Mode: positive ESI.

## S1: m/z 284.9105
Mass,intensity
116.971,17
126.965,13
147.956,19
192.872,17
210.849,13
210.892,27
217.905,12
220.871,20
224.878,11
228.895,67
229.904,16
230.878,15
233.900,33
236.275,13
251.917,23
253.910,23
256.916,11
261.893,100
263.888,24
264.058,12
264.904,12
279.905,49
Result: Precursor loses HF to 264.904, CO to 256.916, 3 H2O to 230.878. No formula scored well. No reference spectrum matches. Observed at 12.1 min.

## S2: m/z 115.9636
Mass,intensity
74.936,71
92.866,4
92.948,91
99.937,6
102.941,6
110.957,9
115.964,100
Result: Likely inorganic or metal-containing ion. Estimated probability 0.80. Observed at 12.1 min.

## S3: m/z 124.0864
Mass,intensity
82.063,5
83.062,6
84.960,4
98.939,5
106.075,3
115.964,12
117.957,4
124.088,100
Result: Tentative composition C6H10N3+. This scan alone may not settle the call. Observed at 12.2 min.

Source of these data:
Source: Klebsiella michiganensis
Acquired on: maXis 4G
Preparation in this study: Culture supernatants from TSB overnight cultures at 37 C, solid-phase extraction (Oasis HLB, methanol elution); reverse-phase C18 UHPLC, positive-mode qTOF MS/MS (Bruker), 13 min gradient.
Run details: extract: solid-phase extraction, methanol eluate; medium: tryptic soy broth; material: culture supernatant
Study: AMG Bloom Attack
